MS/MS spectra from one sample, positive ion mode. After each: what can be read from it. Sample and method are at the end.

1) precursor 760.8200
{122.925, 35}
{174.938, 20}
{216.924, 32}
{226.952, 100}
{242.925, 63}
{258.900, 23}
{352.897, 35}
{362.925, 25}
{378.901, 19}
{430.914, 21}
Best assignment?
Likely salt cluster ion: C10H10O20ClNa12+. A better scan would help confirm this. (p = 0.87). Retention 157 s.

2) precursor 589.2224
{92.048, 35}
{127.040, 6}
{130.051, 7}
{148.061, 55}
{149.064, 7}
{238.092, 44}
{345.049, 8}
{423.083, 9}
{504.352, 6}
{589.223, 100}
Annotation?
Small ions: 130.051 C5H8NO3+, 127.040 C6H7O3+. Formula candidates: C29H37N2O9S+, score 0.11. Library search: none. Retention 188 s.

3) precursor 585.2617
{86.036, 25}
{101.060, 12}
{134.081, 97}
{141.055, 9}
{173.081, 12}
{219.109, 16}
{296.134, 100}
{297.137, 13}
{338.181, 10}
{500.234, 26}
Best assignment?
Small ions: 134.081 C5H12NO3+, 101.060 C5H9O2+. Formula: undetermined. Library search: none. Retention 177 s.

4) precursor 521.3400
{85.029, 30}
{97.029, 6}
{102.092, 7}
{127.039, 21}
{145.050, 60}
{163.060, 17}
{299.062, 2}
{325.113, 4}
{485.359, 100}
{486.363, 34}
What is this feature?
Small ions: 102.092 C5H12NO+, 97.029 C5H5O2+, 85.029 C4H5O2+. Formula: undetermined. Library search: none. Retention 205 s.

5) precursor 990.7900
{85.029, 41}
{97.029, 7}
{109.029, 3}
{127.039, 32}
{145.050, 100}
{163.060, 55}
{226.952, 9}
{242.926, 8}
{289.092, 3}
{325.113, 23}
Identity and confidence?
Small ions: 97.029 C5H5O2+, 85.029 C4H5O2+. Formula: undetermined. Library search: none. Retention 160 s.

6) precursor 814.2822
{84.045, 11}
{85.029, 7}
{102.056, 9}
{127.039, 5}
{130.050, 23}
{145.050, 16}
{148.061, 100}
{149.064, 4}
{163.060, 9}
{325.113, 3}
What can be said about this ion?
Small ions: 130.050 C5H8NO3+, 102.056 C4H8NO2+, 85.029 C4H5O2+, 84.045 C4H6NO+. Formula: undetermined. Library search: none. Retention 164 s.

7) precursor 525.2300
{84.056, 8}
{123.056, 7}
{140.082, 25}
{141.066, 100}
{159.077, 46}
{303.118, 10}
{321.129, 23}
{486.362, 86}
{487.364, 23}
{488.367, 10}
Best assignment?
Small ions: 159.077 C6H11N2O3+, 141.066 C6H9N2O2+, 140.082 C6H10N3O+. Formula: undetermined. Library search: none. Retention 181 s.

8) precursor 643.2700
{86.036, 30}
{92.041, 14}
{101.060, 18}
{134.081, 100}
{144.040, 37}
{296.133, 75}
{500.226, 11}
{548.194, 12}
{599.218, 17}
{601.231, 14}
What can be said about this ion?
Small ions: 134.081 C5H12NO3+, 101.060 C5H9O2+. Formula: undetermined. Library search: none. Retention 183 s.

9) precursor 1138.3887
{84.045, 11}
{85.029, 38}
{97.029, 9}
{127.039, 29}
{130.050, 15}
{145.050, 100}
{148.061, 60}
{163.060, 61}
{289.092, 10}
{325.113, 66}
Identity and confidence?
Small ions: 130.050 C5H8NO3+, 97.029 C5H5O2+, 85.029 C4H5O2+, 84.045 C4H6NO+. Formula: undetermined. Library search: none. Retention 164 s.

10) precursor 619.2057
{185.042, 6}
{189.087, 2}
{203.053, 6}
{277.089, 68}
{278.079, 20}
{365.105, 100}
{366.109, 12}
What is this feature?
Formula candidates: C34H32N2NaO8+, score 0.09. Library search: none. Retention 171 s.

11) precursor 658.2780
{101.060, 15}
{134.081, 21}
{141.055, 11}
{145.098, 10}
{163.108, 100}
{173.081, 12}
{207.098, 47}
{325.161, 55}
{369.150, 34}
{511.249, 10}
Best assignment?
Small ions: 163.108 C6H15N2O3+, 145.098 C6H13N2O2+, 134.081 C5H12NO3+, 101.060 C5H9O2+. Formula: undetermined. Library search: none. Retention 181 s.

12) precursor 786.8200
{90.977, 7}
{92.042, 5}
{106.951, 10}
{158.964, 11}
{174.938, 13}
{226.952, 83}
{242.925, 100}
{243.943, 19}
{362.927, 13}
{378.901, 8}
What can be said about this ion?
Likely salt cluster ion: C11H7O18F6Na9K+. (p = 0.91). Retention 159 s.

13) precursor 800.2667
{85.029, 50} C4H5O2+
{88.040, 8}
{97.029, 17} C5H5O2+
{127.039, 32} C6H7O3+
{134.045, 59}
{145.050, 100} C6H9O4+
{163.060, 34} C6H11O5+
{325.114, 17} C12H21O10+
{365.107, 5}
{527.157, 19}
What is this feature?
Tentative composition C28H50NO25+. (p = 0.61). Retention 167 s.

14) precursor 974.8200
{85.029, 43} C4H5O2+
{91.040, 4}
{97.029, 9} C5H5O2+
{127.039, 28} C6H7O3+
{145.050, 100} C6H9O4+
{146.053, 12}
{163.060, 36} C6H11O5+
{164.064, 5}
{325.113, 15}
{326.116, 4}
Annotation?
Tentative composition C63H108NO6+. Retention 161 s.

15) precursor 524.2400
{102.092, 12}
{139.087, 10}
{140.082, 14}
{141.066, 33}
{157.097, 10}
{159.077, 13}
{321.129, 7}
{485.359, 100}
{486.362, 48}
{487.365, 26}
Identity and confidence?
Small ions: 159.077 C6H11N2O3+, 141.066 C6H9N2O2+, 140.082 C6H10N3O+, 102.092 C5H12NO+. Formula: undetermined. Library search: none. Retention 181 s.

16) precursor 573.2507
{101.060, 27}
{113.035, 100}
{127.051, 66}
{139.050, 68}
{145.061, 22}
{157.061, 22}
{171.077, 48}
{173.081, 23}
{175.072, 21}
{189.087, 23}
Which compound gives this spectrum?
Small ions: 171.077 C7H11N2O3+, 157.061 C6H9N2O3+, 145.061 C5H9N2O3+, 139.050 C6H7N2O2+, 127.051 C5H7N2O2+, 113.035 C4H5N2O2+, 101.060 C5H9O2+. Formula: undetermined. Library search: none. Retention 180 s.

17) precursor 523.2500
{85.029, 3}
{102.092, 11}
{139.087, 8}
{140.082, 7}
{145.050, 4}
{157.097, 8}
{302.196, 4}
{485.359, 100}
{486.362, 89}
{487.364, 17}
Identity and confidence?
Small ions: 140.082 C6H10N3O+, 102.092 C5H12NO+. Formula: undetermined. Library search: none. Retention 181 s.

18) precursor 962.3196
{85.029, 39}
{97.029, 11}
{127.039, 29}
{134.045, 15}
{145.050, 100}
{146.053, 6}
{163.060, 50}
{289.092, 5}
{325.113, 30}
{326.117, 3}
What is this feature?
Small ions: 97.029 C5H5O2+, 85.029 C4H5O2+. Formula: undetermined. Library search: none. Retention 164 s.

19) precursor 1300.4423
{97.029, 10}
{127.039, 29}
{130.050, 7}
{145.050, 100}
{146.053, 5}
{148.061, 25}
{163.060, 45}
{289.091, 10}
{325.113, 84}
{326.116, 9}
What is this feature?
Small ions: 130.050 C5H8NO3+, 97.029 C5H5O2+. Formula: undetermined. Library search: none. Retention 164 s.

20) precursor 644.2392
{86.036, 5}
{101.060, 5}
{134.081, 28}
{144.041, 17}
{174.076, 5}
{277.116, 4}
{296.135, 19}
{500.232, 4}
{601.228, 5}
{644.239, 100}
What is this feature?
Small ions: 134.081 C5H12NO3+, 101.060 C5H9O2+. Formula: undetermined. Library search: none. Retention 182 s.

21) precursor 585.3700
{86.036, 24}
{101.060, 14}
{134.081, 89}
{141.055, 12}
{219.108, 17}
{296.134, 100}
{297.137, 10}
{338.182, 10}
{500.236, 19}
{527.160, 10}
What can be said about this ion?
Small ions: 134.081 C5H12NO3+, 101.060 C5H9O2+. Formula: undetermined. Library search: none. Retention 185 s.

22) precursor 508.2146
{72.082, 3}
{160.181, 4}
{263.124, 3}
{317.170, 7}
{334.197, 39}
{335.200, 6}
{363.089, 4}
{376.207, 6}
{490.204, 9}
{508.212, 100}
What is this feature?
Small ions: 160.181 C8H22N3+, 72.082 C4H10N+. Formula: undetermined. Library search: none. Retention 180 s.

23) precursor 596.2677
{138.055, 5} C7H8NO2+
{145.050, 3}
{168.066, 15} C8H10NO3+
{186.076, 34} C8H12NO4+
{256.053, 2}
{276.108, 100} C11H18NO7+
{277.112, 12}
{363.181, 2}
{401.452, 2}
{425.724, 2}
What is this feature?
Tentative composition C24H42N3O14+. Likely class: Organooxygen compounds. (p = 0.83). Retention 211 s.

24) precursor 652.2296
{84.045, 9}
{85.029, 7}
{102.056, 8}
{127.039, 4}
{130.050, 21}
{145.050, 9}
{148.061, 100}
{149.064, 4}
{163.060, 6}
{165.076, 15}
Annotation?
Small ions: 130.050 C5H8NO3+, 102.056 C4H8NO2+, 85.029 C4H5O2+, 84.045 C4H6NO+. Formula candidates: C36H34N3O9+, score 0.09. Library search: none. Retention 172 s.

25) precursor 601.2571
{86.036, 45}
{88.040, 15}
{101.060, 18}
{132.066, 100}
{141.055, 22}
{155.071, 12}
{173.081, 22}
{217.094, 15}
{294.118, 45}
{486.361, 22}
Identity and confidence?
Small ions: 132.066 C5H10NO3+, 101.060 C5H9O2+, 88.040 C3H6NO2+. Formula: undetermined. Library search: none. Retention 180 s.

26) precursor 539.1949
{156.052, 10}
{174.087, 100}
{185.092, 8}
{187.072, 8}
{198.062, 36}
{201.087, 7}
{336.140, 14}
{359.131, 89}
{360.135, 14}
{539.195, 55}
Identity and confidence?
Precursor loses C6H12O6 to 359.131. Small ions: 174.087 C6H12N3O3+. Formula: undetermined. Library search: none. Retention 179 s.

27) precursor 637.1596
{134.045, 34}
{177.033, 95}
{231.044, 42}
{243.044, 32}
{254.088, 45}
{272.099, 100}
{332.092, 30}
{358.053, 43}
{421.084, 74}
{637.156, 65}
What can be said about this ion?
Formula: undetermined. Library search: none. Retention 182 s.

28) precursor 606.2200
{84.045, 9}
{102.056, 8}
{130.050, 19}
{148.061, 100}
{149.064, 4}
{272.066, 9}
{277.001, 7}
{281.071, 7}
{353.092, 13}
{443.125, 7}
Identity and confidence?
Small ions: 130.050 C5H8NO3+, 102.056 C4H8NO2+, 84.045 C4H6NO+. Formula: undetermined. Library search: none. Retention 168 s.

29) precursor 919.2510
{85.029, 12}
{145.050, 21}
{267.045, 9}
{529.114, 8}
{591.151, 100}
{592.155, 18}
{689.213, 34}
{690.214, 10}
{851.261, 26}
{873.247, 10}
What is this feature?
Precursor loses CH2O2 to 873.247. Small ions: 85.029 C4H5O2+. Formula: undetermined. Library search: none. Retention 164 s.

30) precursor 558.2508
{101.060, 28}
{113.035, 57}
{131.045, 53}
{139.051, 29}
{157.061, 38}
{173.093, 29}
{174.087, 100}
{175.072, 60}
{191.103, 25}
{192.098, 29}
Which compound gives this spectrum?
Formula candidates: C21H40N3O14+, score 0.51. Top candidate: [M+H]+ of C21H39N3O14. Under C21H40N3O14+: peaks explained: 191.103 C7H15N2O4+, 175.072 C6H11N2O4+, 174.087 C6H12N3O3+, 173.093 C7H13N2O3+, 157.061 C6H9N2O3+, 139.051 C6H7N2O2+, 131.045 C4H7N2O3+, 113.035 C4H5N2O2+, 101.060 C5H9O2+. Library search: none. Retention 181 s.

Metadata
Source: Nostoc punctiforme
Instrument: Q Exactive
Preparation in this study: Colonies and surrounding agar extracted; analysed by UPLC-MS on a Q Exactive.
Sample: genotype: wild type; strain: ATCC 29133 (PCC 73102); extract: colony and surrounding agar
Project: Nostoc punctiforme ATCC 29133
